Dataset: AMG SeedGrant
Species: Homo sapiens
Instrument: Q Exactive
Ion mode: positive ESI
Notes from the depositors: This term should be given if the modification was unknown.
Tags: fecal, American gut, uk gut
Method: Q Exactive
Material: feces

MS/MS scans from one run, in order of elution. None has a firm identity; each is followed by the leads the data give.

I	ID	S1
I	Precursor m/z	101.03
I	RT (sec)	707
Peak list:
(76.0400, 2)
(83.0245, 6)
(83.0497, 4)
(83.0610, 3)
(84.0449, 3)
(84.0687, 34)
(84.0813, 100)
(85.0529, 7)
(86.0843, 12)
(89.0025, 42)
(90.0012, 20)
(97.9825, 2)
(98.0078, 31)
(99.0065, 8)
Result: No confident match or formula.

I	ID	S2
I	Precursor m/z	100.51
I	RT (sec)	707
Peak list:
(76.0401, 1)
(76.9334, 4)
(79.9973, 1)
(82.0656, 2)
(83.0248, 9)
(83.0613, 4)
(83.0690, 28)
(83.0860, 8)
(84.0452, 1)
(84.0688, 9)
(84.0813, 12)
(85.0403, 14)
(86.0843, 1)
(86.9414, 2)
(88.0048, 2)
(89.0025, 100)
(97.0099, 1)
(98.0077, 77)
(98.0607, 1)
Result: Unassigned.

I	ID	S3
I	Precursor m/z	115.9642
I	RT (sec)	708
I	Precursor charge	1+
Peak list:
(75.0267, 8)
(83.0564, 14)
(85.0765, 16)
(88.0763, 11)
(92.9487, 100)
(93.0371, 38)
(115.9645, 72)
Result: Reads as inorganic or metal-containing ion. This scan alone may not settle the call.

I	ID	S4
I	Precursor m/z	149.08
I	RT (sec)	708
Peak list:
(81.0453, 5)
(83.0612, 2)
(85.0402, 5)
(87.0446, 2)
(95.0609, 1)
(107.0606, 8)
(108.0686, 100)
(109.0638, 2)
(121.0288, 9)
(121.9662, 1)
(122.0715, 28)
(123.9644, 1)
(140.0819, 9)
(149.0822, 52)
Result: Not annotated.

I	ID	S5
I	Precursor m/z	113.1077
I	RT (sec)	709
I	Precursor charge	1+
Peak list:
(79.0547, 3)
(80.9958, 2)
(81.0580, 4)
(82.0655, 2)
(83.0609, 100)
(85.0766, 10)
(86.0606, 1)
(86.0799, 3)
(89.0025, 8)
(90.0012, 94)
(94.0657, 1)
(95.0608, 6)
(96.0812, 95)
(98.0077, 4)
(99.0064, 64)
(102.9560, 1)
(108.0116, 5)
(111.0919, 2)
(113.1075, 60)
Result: By mass alone: 96.0812 C6H10N+, 85.0766 C4H9N2+, 83.0609 C4H7N2+.

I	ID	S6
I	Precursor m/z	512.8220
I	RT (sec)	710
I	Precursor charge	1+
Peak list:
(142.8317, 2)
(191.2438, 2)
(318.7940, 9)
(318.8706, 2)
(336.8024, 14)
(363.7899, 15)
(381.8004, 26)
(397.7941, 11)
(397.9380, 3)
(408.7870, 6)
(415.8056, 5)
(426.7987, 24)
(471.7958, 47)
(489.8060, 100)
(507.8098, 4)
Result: Reads as inorganic or metal-containing ion.

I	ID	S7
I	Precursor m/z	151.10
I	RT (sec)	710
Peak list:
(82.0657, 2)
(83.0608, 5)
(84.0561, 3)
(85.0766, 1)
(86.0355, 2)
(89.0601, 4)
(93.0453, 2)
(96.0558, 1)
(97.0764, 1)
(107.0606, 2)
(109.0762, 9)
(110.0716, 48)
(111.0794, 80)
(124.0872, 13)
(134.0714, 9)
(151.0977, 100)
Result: By mass alone: 109.0762 C6H9N2+, 83.0608 C4H7N2+.

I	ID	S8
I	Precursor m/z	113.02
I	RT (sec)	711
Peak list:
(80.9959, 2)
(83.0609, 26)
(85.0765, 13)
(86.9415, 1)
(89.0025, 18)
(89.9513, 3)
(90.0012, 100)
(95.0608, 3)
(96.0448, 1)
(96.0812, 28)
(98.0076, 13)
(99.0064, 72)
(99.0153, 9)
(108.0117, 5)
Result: No confident match or formula.

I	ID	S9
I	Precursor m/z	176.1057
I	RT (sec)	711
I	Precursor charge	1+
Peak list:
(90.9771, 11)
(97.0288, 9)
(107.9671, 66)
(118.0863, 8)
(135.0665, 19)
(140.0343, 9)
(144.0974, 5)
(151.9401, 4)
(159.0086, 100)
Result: Unknown.

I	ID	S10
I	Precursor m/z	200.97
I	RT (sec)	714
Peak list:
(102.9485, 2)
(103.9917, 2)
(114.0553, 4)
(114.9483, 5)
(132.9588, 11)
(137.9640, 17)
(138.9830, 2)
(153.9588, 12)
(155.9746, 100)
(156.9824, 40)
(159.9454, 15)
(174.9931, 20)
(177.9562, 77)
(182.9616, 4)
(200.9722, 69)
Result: Reads as inorganic or metal-containing ion.

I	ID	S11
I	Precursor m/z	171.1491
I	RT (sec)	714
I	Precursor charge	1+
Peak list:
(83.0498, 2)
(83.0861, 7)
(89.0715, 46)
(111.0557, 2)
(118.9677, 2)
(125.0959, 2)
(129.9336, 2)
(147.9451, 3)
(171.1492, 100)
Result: By mass alone: 89.0715 C3H9N2O+, 83.0861 C6H11+.

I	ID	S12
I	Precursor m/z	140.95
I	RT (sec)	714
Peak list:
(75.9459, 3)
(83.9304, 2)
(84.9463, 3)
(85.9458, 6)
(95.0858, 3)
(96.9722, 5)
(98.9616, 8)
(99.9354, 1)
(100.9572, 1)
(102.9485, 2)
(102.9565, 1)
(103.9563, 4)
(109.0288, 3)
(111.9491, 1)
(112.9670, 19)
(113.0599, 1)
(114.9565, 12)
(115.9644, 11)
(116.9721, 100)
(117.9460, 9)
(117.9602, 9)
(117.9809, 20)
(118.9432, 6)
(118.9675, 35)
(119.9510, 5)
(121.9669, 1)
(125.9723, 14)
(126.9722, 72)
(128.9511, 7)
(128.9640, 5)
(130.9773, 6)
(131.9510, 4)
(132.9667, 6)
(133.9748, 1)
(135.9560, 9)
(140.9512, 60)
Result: Reads as inorganic or metal-containing ion.

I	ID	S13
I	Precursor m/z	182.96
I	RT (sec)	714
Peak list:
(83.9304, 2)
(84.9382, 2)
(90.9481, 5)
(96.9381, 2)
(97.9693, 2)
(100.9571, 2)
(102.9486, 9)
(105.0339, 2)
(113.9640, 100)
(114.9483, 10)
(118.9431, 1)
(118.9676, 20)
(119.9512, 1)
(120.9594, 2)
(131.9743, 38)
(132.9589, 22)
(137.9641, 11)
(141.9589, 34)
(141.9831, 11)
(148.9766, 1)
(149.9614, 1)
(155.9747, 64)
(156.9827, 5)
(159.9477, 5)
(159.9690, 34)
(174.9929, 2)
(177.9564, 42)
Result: Reads as inorganic or metal-containing ion.

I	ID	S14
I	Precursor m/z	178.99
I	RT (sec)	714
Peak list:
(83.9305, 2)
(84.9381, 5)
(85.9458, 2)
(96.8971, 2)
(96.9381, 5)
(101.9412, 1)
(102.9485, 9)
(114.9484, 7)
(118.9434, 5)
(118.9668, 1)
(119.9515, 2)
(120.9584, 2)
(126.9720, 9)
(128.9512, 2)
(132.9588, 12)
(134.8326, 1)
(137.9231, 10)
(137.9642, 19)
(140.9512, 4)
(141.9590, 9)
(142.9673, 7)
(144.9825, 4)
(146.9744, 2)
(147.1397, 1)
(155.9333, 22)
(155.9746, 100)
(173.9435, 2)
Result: Reads as inorganic or metal-containing ion.

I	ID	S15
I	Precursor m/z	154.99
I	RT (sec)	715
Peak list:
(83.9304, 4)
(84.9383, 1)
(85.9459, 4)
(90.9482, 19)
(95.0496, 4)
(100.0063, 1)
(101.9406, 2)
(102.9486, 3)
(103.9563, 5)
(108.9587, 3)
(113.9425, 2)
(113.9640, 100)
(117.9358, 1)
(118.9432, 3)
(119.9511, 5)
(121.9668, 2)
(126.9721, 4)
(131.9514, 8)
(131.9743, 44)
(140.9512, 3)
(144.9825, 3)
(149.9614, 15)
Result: Reads as inorganic or metal-containing ion.
